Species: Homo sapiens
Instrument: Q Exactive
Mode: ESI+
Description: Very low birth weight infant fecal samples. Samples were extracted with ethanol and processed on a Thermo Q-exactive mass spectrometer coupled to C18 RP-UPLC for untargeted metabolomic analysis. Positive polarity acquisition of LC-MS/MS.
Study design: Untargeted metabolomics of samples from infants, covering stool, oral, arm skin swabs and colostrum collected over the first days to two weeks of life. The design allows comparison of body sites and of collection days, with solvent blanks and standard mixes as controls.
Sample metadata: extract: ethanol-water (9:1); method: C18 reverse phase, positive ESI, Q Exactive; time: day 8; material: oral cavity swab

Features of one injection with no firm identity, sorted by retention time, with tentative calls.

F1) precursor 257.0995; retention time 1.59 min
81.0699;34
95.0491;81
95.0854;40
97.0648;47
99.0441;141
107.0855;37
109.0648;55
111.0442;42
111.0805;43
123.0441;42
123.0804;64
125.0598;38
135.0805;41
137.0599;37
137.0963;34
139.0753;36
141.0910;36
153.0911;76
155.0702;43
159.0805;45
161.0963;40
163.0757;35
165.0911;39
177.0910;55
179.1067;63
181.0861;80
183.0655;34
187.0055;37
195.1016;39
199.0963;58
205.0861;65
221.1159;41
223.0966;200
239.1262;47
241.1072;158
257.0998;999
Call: Small ions: 107.0855 C8H11+, 95.0854 C7H11+, 81.0699 C6H9+. No confident formula. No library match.

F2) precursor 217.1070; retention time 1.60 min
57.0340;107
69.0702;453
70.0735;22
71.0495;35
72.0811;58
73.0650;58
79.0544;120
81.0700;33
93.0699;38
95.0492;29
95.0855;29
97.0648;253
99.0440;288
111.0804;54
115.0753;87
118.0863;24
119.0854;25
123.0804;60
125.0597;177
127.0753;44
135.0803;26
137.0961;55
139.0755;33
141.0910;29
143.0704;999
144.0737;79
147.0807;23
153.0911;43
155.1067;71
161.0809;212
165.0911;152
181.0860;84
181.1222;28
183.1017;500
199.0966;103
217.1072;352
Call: C10H17O5+; most likely C10H16O5 as [M+H]+. No structure assigned. (p = 0.81).
Fragment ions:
  m/z 57.0340 C3H5O+
  m/z 69.0702 C5H9+
  m/z 73.0650 C4H9O+
  m/z 79.0544 C6H7+
  m/z 97.0648 C6H9O+
  m/z 99.0440 C5H7O2+
  m/z 111.0804 C7H11O+
  m/z 115.0753 C6H11O2+
  m/z 125.0597 C7H9O2+ (loss of C3H8O3)
  m/z 127.0753 C7H11O2+ (loss of C3H6O3)
  m/z 137.0961 C9H13O+ (loss of CH4O4)
  m/z 143.0704 C7H11O3+ (loss of C3H6O2)
  m/z 153.0911 C9H13O2+ (loss of CH2O2 + H2O)
  m/z 155.1067 C9H15O2+ (loss of CH2O3)
  m/z 161.0809 C7H13O4+ (loss of C3H4O)
  m/z 181.0860 C10H13O3+ (loss of 2 H2O)
  m/z 199.0966 C10H15O4+ (loss of H2O)
  m/z 217.1072 precursor

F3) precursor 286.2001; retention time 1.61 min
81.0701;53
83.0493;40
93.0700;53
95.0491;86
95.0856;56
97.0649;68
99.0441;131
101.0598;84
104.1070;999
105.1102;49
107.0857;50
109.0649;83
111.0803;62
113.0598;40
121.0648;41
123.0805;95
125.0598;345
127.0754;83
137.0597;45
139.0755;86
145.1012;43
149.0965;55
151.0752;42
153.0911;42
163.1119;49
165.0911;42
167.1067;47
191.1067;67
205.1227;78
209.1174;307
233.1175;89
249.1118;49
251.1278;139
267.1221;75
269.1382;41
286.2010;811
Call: C15H28NO4+; most likely C15H28NO4 as [M]+. No structure assigned. (p = 0.75).
Fragment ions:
  m/z 81.0701 C6H9+
  m/z 83.0493 C5H7O+
  m/z 93.0700 C7H9+
  m/z 95.0491 C6H7O+
  m/z 95.0856 C7H11+
  m/z 97.0649 C6H9O+
  m/z 99.0441 C5H7O2+
  m/z 101.0598 C5H9O2+
  m/z 104.1070 C5H14NO+
  m/z 107.0857 C8H11+
  m/z 109.0649 C7H9O+
  m/z 111.0803 C7H11O+
  m/z 113.0598 C6H9O2+
  m/z 121.0648 C8H9O+
  m/z 125.0598 C7H9O2+
  m/z 127.0754 C7H11O2+
  m/z 137.0597 C8H9O2+
  m/z 139.0755 C8H11O2+
  m/z 145.1012 C11H13+
  m/z 151.0752 C9H11O2+
  m/z 153.0911 C9H13O2+
  m/z 167.1067 C10H15O2+
  m/z 191.1067 C12H15O2+ (loss of C3H13NO2)
  m/z 205.1227 C13H17O2+ (loss of C2H11NO2)
  m/z 209.1174 C12H17O3+ (loss of C3H11NO)
  m/z 286.2010 precursor

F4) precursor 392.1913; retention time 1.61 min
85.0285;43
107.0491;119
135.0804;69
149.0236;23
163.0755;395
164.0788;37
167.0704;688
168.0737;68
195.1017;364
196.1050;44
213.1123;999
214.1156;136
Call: Tentatively Dihydrosyringin, COc1cc(CCCO)cc(OC)c1OC1OC(CO)C(O)C(O)C1O or a related isomer (C17H26O9, [M+NH4]+). Likely class: Organooxygen compounds. (p = 0.62).
Fragment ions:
  m/z 85.0285 C4H5O2+
  m/z 107.0491 C7H7O+
  m/z 163.0755 C10H11O2+
  m/z 167.0704 C9H11O3+
  m/z 195.1017 C11H15O3+
  m/z 213.1123 C11H17O4+
Possible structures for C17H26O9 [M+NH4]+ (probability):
  Dihydrosyringin, COc1cc(CCCO)cc(OC)c1OC1OC(CO)C(O)C(O)C1O: 0.62
  none of these: 0.38

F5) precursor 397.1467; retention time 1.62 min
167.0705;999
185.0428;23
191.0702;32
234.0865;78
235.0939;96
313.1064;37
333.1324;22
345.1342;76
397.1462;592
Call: Tentatively Dihydrosyringin, COc1cc(CCCO)cc(OC)c1OC1OC(CO)C(O)C(O)C1O or a related isomer (C17H26O9, [M+Na]+). (p = 0.51).
Fragment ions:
  m/z 167.0705 C9H11O3+
  m/z 235.0939 C11H16NaO4+
  m/z 397.1462 precursor
Possible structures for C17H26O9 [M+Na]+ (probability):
  Dihydrosyringin, COc1cc(CCCO)cc(OC)c1OC1OC(CO)C(O)C(O)C1O: 0.41
  none of these: 0.59

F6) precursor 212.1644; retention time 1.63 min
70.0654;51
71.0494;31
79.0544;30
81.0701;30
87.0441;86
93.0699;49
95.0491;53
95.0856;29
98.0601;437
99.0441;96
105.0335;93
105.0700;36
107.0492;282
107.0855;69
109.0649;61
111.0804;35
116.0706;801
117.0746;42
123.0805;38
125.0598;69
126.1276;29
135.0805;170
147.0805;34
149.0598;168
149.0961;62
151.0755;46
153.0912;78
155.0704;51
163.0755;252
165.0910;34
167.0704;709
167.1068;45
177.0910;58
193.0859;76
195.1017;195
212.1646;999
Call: Tentative composition C12H22NO2+. (p = 0.79).
Fragment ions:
  m/z 70.0654 C4H8N+
  m/z 87.0441 C4H7O2+
  m/z 93.0699 C7H9+
  m/z 95.0491 C6H7O+
  m/z 98.0601 C5H8NO+
  m/z 99.0441 C5H7O2+
  m/z 105.0335 C7H5O+
  m/z 105.0700 C8H9+
  m/z 107.0492 C7H7O+
  m/z 107.0855 C8H11+
  m/z 109.0649 C7H9O+
  m/z 111.0804 C7H11O+
  m/z 116.0706 C5H10NO2+ (loss of C7H12)
  m/z 125.0598 C7H9O2+ (loss of C5H13N)
  m/z 153.0912 C9H13O2+ (loss of C3H9N)
  m/z 167.1068 C10H15O2+ (loss of C2H7N)
  m/z 212.1646 precursor

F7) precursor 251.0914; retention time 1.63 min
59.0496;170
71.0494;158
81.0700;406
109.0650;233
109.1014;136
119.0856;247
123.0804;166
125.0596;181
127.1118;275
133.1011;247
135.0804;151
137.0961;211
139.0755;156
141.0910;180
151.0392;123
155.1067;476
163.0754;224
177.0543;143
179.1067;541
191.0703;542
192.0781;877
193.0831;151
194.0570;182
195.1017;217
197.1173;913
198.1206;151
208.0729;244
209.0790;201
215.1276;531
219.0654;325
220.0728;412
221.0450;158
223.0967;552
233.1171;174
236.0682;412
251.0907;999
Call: Tentative composition C13H15O5+. (p = 0.83).
Fragment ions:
  m/z 59.0496 C3H7O+
  m/z 71.0494 C4H7O+
  m/z 81.0700 C6H9+
  m/z 109.0650 C7H9O+
  m/z 119.0856 C9H11+
  m/z 125.0596 C7H9O2+
  m/z 137.0961 C9H13O+
  m/z 139.0755 C8H11O2+
  m/z 151.0392 C8H7O3+
  m/z 163.0754 C10H11O2+ (loss of C3H4O3)
  m/z 177.0543 C10H9O3+ (loss of C3H6O2)
  m/z 179.1067 C11H15O2+ (loss of C2O3)
  m/z 191.0703 C11H11O3+ (loss of C2H4O2)
  m/z 192.0781 C11H12O3+•
  m/z 194.0570 C10H10O4+•
  m/z 195.1017 C11H15O3+ (loss of C2O2)
  m/z 208.0729 C11H12O4+•
  m/z 219.0654 C12H11O4+ (loss of CH4O)
  m/z 220.0728 C12H12O4+•
  m/z 221.0450 C11H9O5+ (loss of C2H6)
  m/z 223.0967 C12H15O4+ (loss of CO)
  m/z 236.0682 C12H12O5+•
  m/z 251.0907 precursor

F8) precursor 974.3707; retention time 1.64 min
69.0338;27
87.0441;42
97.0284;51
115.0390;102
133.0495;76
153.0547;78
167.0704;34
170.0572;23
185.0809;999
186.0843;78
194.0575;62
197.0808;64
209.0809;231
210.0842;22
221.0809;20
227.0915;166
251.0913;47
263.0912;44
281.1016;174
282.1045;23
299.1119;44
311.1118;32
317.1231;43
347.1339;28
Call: Tentative composition C40H64NO26+. (p = 0.67).
Fragment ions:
  m/z 87.0441 C4H7O2+
  m/z 97.0284 C5H5O2+
  m/z 115.0390 C5H7O3+
  m/z 133.0495 C5H9O4+
  m/z 153.0547 C8H9O3+
  m/z 185.0809 C9H13O4+
  m/z 197.0808 C10H13O4+
  m/z 209.0809 C11H13O4+
  m/z 227.0915 C11H15O5+
  m/z 251.0913 C13H15O5+
  m/z 263.0912 C14H15O5+
  m/z 281.1016 C14H17O6+
  m/z 299.1119 C14H19O7+
  m/z 317.1231 C14H21O8+

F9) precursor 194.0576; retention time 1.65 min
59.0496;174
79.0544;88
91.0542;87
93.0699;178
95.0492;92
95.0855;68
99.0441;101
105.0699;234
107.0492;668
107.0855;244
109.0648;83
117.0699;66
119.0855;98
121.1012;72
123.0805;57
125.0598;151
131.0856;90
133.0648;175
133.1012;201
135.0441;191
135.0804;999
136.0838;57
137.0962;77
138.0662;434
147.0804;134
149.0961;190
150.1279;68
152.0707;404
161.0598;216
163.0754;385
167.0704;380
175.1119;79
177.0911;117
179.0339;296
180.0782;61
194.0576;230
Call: Small ions: 117.0699 C9H9+, 91.0542 C7H7+, 79.0544 C6H7+, 59.0496 C3H7O+. No confident formula. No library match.

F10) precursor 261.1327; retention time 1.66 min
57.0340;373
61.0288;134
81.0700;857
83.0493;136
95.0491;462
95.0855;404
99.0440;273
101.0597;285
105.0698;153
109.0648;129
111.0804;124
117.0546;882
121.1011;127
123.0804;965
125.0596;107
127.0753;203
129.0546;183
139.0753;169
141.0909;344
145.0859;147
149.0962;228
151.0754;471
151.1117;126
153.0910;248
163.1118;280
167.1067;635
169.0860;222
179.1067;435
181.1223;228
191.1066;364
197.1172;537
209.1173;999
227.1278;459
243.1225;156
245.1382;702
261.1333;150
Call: Tentative composition C12H21O6+. (p = 0.65).
Fragment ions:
  m/z 57.0340 C3H5O+
  m/z 61.0288 C2H5O2+
  m/z 81.0700 C6H9+
  m/z 83.0493 C5H7O+
  m/z 95.0491 C6H7O+
  m/z 95.0855 C7H11+
  m/z 99.0440 C5H7O2+
  m/z 101.0597 C5H9O2+
  m/z 105.0698 C8H9+
  m/z 109.0648 C7H9O+
  m/z 111.0804 C7H11O+
  m/z 117.0546 C5H9O3+
  m/z 125.0596 C7H9O2+
  m/z 127.0753 C7H11O2+
  m/z 129.0546 C6H9O3+
  m/z 139.0753 C8H11O2+
  m/z 141.0909 C8H13O2+
  m/z 145.0859 C7H13O3+
  m/z 151.0754 C9H11O2+
  m/z 151.1117 C10H15O+
  m/z 153.0910 C9H13O2+
  m/z 163.1118 C11H15O+ (loss of CH6O5)
  m/z 167.1067 C10H15O2+ (loss of C2H6O4)
  m/z 169.0860 C9H13O3+ (loss of C3H8O3)
  m/z 179.1067 C11H15O2+ (loss of CH6O4)
  m/z 181.1223 C11H17O2+ (loss of CH4O4)
  m/z 197.1172 C11H17O3+ (loss of CH2O2 + H2O)
  m/z 243.1225 C12H19O5+ (loss of H2O)
  m/z 261.1333 precursor

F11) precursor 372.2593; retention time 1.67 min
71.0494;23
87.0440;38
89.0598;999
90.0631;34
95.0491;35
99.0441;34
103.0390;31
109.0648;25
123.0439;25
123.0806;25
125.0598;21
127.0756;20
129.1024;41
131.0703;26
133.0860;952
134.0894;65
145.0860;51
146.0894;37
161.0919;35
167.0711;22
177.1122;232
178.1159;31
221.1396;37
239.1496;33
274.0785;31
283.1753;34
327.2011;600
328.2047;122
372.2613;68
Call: C16H38NO8+; most likely C16H34O8 as [M+NH4]+. No structure assigned. Likely class: Organooxygen compounds. (p = 0.86).
Fragment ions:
  m/z 89.0598 C4H9O2+
  m/z 145.0860 C7H13O3+
  m/z 177.1122 C8H17O4+
  m/z 327.2011 C14H31O8+ (loss of C2H7N)
  m/z 372.2613 precursor
Possible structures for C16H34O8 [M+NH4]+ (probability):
  CCOCCOCCOCCOCCOCCOCCOCCO: 0.30
  CCC(O)COCCOCCOCCOCCOCCOCCO: 0.05
  none of these: 0.65

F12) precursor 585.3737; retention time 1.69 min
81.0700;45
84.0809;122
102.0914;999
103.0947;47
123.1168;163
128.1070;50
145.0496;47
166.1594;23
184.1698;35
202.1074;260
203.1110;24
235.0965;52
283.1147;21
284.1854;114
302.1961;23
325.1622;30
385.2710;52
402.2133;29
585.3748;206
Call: Tentative composition C30H53N2O9+. (p = 0.69).
Fragment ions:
  m/z 81.0700 C6H9+
  m/z 84.0809 C5H10N+
  m/z 102.0914 C5H12NO+
  m/z 123.1168 C9H15+
  m/z 128.1070 C7H14NO+
  m/z 145.0496 C6H9O4+
  m/z 202.1074 C9H16NO4+
  m/z 235.0965 C13H15O4+
  m/z 284.1854 C15H26NO4+
  m/z 385.2710 C20H37N2O5+
  m/z 585.3748 precursor
Possible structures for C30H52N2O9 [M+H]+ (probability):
  CC1(C)CC(OC(=O)CCC(=O)OC2CC(C)(C)N(CCOC(=O)CCC(=O)O)C(C)(C)C2)CC(C)(C)N1CCO (in silico): 0.10
  none of these: 0.90

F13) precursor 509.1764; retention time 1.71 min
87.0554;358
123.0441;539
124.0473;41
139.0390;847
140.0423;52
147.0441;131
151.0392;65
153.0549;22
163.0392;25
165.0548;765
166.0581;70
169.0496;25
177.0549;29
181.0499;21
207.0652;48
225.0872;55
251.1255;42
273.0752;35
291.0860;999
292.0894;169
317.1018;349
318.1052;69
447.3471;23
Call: Small ions: 87.0554 C3H7N2O+. Formula candidates: C23H29N2O11+, score 0.10. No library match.

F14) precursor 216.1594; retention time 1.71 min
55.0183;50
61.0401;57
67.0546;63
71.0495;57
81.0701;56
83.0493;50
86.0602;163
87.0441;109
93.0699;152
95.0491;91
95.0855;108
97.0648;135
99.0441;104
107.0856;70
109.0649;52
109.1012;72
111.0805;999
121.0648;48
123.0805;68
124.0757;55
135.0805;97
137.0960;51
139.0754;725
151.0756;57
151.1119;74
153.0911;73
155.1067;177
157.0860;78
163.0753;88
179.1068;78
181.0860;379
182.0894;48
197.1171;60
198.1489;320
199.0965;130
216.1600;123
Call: The ion is C11H22NO3+. This scan alone may not settle the call. (p = 0.96).
Fragment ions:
  m/z 55.0183 C3H3O+
  m/z 67.0546 C5H7+
  m/z 71.0495 C4H7O+
  m/z 81.0701 C6H9+
  m/z 83.0493 C5H7O+
  m/z 86.0602 C4H8NO+
  m/z 87.0441 C4H7O2+
  m/z 93.0699 C7H9+
  m/z 95.0491 C6H7O+
  m/z 95.0855 C7H11+
  m/z 97.0648 C6H9O+
  m/z 99.0441 C5H7O2+
  m/z 107.0856 C8H11+
  m/z 109.0649 C7H9O+
  m/z 109.1012 C8H13+
  m/z 111.0805 C7H11O+
  m/z 121.0648 C8H9O+ (loss of C3H13NO2)
  m/z 137.0960 C9H13O+ (loss of C2H9NO2)
  m/z 139.0754 C8H11O2+ (loss of C3H11NO)
  m/z 151.1119 C10H15O+ (loss of CH7NO2)
  m/z 153.0911 C9H13O2+ (loss of C2H9NO)
  m/z 155.1067 C9H15O2+ (loss of C2H7NO)
  m/z 157.0860 C8H13O3+ (loss of C3H9N)
  m/z 198.1489 C11H20NO2+ (loss of H2O)
  m/z 216.1600 precursor

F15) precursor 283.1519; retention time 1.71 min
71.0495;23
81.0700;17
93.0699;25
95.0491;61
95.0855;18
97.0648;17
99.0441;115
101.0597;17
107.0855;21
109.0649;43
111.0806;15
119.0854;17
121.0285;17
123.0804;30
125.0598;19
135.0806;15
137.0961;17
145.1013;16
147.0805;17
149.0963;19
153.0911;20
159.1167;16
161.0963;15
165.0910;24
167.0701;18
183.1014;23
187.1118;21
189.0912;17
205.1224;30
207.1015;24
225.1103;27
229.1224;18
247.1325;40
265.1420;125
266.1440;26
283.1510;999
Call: Precursor loses H2O to 265.1420. Small ions: 159.1167 C12H15+, 145.1013 C11H13+, 119.0854 C9H11+, 107.0855 C8H11+, 95.0855 C7H11+, 93.0699 C7H9+, 81.0700 C6H9+, 71.0495 C4H7O+. Formula candidates: C13H24NaO5+, score 0.29. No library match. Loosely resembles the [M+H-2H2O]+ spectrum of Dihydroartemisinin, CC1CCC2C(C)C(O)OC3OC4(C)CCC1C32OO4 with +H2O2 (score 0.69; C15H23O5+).

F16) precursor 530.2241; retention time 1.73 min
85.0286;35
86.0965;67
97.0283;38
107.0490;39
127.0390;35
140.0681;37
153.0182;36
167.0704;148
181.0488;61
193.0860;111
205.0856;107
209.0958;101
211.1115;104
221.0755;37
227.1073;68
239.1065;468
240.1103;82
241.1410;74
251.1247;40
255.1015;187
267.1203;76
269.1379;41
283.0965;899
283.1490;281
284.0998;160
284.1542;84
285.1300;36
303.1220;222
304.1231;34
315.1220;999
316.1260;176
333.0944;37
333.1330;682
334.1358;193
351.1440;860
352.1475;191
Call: Tentative composition C24H36NO12+. (p = 0.59).
Fragment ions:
  m/z 167.0704 C9H11O3+
  m/z 181.0488 C9H9O4+
  m/z 193.0860 C11H13O3+
  m/z 205.0856 C12H13O3+
  m/z 209.0958 C15H13O+
  m/z 211.1115 C15H15O+
  m/z 227.1073 C15H15O2+
  m/z 239.1065 C16H15O2+
  m/z 255.1015 C16H15O3+
  m/z 269.1379 C14H21O5+
  m/z 283.0965 C17H15O4+
  m/z 283.1490 C22H19+
  m/z 303.1220 C17H19O5+
  m/z 333.1330 C18H21O6+
  m/z 351.1440 C18H23O7+
